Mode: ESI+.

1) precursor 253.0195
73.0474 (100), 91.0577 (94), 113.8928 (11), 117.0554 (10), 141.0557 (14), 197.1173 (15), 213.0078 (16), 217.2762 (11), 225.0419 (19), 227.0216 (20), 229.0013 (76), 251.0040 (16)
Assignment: Probably not a sample metabolite as such: iron adduct ion, FeC7H17O4S+. (p = 0.92). Eluted at 1049 s.

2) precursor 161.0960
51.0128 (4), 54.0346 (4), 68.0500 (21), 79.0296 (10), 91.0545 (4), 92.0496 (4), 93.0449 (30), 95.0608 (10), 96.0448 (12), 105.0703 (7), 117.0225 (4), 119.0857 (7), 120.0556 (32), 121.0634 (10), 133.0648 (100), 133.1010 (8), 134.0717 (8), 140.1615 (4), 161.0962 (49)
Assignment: Best ion formula, uncertain: C11H13O+. Eluted at 1021 s.

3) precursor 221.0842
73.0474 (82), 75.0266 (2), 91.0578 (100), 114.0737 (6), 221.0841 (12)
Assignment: Likely metal adduct ion. (p = 0.97). Eluted at 1042 s.

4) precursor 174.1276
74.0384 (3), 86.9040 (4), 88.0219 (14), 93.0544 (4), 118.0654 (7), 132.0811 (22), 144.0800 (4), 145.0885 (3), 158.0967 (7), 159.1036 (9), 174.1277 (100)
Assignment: [M+H]+ of C12H15N; a weak lead is 2,2,4-Trimethyl-1,2-dihydroquinoline, CC1=CC(C)(C)Nc2ccccc21 or something close to it. (p = 0.59). Eluted at 1055 s.
Peaks: m/z 118.0654 C8H8N+ loss of C4H8; m/z 132.0811 C9H10N+ loss of C3H6; m/z 144.0800 C10H10N+ loss of C2H6; m/z 145.0885 C10H11N+•; m/z 158.0967 C11H12N+ loss of CH4; m/z 159.1036 C11H13N+•; m/z 174.1277 C12H16N+ (precursor)
Chance of each structure for C12H15N [M+H]+: 2,2,4-Trimethyl-1,2-dihydroquinoline, CC1=CC(C)(C)Nc2ccccc21, p=0.45; other, p=0.55

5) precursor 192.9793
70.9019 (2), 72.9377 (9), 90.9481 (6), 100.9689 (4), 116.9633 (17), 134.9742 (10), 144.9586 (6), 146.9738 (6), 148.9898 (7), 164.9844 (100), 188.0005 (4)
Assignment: Likely inorganic or metal-containing ion. (p = 0.80). Eluted at 1030 s.

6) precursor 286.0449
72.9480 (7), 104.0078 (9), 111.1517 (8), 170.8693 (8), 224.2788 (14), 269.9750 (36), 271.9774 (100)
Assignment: Likely inorganic or metal-containing ion. A better scan would help confirm this. (p = 0.78). Eluted at 1063 s.

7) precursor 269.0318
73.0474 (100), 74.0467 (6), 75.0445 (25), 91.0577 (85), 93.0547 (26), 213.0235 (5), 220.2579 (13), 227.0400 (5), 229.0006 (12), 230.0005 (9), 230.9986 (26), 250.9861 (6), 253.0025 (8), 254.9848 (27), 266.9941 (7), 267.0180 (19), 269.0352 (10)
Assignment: Fragments with one fitting formula: 93.0547 C3H9O3+, 75.0445 C3H7O2+. Formula: undetermined. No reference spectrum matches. Eluted at 1054 s.

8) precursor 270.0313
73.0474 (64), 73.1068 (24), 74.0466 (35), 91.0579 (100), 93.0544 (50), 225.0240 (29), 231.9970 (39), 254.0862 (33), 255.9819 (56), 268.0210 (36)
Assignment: Probably not a sample metabolite as such: aluminium adduct ion, AlC7H14NO6Cl+. A better scan would help confirm this. (p = 0.86). Eluted at 1067 s.

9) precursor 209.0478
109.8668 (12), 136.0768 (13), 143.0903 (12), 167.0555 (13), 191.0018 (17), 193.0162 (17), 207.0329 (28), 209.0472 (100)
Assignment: Likely siloxane background ion. A better scan would help confirm this. (p = 0.93). Eluted at 1017 s.

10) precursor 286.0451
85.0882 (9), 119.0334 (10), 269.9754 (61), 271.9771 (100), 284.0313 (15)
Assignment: Likely inorganic or metal-containing ion. (p = 0.80). Eluted at 1025 s.

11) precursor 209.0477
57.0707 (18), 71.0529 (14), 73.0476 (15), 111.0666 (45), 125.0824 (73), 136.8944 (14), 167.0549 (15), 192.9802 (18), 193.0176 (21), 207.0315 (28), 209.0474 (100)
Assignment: Fragments with one fitting formula: 111.0666 C4H7N4+. Formula: undetermined. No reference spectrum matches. Eluted at 1053 s.

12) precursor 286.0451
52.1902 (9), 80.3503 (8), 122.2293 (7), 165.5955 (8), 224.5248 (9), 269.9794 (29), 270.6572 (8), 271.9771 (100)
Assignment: Likely inorganic or metal-containing ion. A better scan would help confirm this. (p = 0.78). Eluted at 1041 s.

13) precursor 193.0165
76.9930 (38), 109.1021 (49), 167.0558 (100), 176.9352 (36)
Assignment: Likely siloxane background ion. A better scan would help confirm this. (p = 0.93). Eluted at 1041 s.

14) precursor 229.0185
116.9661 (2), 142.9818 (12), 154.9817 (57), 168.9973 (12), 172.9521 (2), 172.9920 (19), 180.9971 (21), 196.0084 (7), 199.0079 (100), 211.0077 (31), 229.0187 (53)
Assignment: Losses from the precursor: H2O to 211.0077, CH2O to 199.0079, C2H4O2 to 168.9973. Formula: undetermined. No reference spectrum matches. Eluted at 1030 s.

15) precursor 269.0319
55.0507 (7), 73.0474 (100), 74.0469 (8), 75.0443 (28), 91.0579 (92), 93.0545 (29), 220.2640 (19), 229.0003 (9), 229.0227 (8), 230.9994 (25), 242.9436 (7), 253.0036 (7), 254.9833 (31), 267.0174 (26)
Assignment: Fragments with one fitting formula: 93.0545 C3H9O3+, 75.0443 C3H7O2+. Formula: undetermined. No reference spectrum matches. Eluted at 1028 s.

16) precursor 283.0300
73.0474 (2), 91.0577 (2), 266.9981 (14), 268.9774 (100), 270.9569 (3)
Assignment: Likely inorganic or metal-containing ion. (p = 0.80). Eluted at 1052 s.

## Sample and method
Organism: Escherichia coli
MS platform: Q Exactive HF
Preparation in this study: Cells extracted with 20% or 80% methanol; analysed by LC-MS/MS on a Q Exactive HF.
Extract: 20% methanol
Strain: BW25113
Genotype: wild type
Title: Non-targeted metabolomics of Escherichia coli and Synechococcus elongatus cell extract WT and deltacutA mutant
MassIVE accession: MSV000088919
